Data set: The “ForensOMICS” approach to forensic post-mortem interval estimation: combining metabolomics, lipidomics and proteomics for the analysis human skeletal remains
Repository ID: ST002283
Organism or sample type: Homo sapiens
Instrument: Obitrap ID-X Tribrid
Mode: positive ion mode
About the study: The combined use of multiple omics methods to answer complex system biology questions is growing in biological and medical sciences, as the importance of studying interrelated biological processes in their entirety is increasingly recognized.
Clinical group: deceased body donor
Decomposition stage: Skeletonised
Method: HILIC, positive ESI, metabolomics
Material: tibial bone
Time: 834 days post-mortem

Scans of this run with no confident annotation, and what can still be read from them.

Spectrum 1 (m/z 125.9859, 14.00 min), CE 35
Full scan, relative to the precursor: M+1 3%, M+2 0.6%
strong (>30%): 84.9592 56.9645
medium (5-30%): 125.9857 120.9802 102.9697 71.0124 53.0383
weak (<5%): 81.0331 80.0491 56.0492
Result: Reads as calcium adduct ion (CaC3H4NO2+). Estimated probability 0.65.

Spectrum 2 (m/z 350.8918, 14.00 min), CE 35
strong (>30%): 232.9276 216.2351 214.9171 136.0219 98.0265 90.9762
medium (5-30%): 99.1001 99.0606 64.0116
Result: Reads as inorganic or metal-containing ion. This scan alone may not settle the call. Estimated probability 0.78.

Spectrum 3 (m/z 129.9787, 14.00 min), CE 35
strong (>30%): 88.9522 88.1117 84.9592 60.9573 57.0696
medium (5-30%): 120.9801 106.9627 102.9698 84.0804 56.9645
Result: Reads as inorganic or metal-containing ion. Estimated probability 0.80. The spectrum may be mixed.

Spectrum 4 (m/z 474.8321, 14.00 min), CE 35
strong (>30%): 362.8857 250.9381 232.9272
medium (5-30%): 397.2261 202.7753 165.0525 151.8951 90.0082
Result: Reads as inorganic or metal-containing ion. Estimated probability 0.65.

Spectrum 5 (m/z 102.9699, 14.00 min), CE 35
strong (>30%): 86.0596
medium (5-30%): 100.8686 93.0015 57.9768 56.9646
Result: Neutral losses: CH2O2 to 56.9646. Formula: undetermined. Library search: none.

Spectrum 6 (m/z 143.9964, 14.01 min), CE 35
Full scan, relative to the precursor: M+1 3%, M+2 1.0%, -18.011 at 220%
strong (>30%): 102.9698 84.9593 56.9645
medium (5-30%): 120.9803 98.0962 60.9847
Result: Reads as inorganic or metal-containing ion. Estimated probability 0.80.

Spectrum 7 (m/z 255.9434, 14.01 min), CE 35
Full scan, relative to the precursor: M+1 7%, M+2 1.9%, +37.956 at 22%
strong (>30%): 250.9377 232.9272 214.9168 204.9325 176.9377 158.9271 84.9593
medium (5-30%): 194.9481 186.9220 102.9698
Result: Reads as inorganic or metal-containing ion. Estimated probability 0.80.

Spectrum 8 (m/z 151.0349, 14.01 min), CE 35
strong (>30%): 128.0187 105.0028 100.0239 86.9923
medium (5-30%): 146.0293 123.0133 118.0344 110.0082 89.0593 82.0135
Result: Reads as magnesium adduct ion (MgC5H7N2O2+). Estimated probability 0.79. The spectrum may be mixed.

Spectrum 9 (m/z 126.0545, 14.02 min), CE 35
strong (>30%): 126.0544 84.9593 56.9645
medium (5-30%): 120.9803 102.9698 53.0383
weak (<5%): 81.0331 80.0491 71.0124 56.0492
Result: The ion is C6H8NO2+. Much of the strong signal is not assigned to this ion. The spectrum may be mixed.

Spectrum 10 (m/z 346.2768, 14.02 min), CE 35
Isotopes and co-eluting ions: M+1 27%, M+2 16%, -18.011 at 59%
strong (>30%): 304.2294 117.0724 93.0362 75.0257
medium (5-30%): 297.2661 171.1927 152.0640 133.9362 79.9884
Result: Neutral losses: C3H6 to 304.2294. Formula candidates: C19H40NO2S+, score 0.27. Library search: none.

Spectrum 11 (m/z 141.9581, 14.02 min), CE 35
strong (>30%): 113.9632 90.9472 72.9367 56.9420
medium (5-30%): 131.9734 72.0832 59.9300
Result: Reads as inorganic or metal-containing ion. Estimated probability 0.80.

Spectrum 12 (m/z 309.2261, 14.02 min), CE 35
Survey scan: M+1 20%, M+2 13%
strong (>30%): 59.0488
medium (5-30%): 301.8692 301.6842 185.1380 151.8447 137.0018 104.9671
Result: The ion is C15H33O6+. This scan alone may not settle the call.

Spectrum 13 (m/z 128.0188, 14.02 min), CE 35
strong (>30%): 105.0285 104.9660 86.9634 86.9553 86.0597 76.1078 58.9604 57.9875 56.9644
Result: Reads as inorganic or metal-containing ion. Estimated probability 0.80. The spectrum may be mixed.

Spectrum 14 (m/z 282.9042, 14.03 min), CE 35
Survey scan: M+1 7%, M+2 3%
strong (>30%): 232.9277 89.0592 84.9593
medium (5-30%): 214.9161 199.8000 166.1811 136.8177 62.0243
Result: Reads as inorganic or metal-containing ion. This scan alone may not settle the call. Estimated probability 0.78.

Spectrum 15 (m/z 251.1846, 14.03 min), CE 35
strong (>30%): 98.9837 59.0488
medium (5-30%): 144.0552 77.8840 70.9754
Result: Tentative composition C12H27O5+. This scan alone may not settle the call. Much of the strong signal is not assigned to this ion. The spectrum may be mixed.

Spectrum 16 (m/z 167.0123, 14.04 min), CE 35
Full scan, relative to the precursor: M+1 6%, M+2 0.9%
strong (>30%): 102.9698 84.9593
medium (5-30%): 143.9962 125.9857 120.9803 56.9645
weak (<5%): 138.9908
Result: Reads as inorganic or metal-containing ion. Estimated probability 0.80.

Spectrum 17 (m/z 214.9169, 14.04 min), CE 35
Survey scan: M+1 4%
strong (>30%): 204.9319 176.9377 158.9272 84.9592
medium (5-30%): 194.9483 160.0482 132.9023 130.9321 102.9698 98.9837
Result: Reads as inorganic or metal-containing ion. Estimated probability 0.80.

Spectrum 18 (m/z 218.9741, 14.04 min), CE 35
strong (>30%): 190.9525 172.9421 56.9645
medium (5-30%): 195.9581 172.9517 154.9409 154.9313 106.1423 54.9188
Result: Reads as inorganic or metal-containing ion. Estimated probability 0.80.

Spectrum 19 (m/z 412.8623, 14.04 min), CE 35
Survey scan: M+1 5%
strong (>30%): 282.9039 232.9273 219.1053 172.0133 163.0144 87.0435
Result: Reads as inorganic or metal-containing ion. This scan alone may not settle the call. Estimated probability 0.78.

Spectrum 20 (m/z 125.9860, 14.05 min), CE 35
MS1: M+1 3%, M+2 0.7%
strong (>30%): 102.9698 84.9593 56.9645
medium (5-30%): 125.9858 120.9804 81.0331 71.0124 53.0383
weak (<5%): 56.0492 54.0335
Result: Reads as calcium adduct ion (CaC3H4NO2+). Estimated probability 0.65.

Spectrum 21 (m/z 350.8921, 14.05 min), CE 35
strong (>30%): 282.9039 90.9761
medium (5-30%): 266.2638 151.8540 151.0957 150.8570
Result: Reads as inorganic or metal-containing ion. This scan alone may not settle the call. Estimated probability 0.78.

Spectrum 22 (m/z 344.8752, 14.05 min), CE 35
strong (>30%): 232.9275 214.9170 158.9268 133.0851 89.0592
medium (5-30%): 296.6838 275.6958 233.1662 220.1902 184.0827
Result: Reads as inorganic or metal-containing ion. This scan alone may not settle the call. Estimated probability 0.78. The spectrum may be mixed.

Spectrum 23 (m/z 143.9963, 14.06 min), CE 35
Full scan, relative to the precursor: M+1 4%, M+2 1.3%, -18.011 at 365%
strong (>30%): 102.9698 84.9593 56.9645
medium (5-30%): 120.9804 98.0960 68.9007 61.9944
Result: Reads as inorganic or metal-containing ion. Estimated probability 0.80.

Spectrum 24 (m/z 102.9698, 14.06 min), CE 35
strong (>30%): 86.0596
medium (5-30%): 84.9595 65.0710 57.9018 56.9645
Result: Neutral losses: H2O to 84.9595, CH2O2 to 56.9645. Formula: undetermined. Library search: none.

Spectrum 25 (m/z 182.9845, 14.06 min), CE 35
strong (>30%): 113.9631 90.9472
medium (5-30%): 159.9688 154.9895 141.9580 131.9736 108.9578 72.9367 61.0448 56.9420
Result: Reads as inorganic or metal-containing ion. Estimated probability 0.80.

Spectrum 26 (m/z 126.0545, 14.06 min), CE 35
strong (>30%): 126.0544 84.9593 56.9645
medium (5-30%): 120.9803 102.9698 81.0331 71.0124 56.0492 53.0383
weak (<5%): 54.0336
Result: The ion is C6H8NO2+. Much of the strong signal is not assigned to this ion. The spectrum may be mixed.

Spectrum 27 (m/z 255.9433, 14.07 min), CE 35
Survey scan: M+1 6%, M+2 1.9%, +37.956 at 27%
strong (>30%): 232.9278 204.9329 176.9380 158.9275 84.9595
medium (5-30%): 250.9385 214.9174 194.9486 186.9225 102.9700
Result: Reads as inorganic or metal-containing ion. Estimated probability 0.80.

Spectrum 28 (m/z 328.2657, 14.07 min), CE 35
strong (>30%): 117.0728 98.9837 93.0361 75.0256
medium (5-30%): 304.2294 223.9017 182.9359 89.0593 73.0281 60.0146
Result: Formula: undetermined. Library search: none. The spectrum may be mixed.

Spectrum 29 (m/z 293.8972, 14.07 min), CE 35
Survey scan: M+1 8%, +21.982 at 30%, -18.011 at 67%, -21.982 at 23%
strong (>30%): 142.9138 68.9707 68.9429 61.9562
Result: Reads as inorganic or metal-containing ion. Estimated probability 0.65.

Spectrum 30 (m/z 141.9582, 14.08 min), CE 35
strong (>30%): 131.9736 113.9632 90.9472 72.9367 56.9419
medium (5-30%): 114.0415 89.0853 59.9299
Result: Reads as inorganic or metal-containing ion. Estimated probability 0.80.
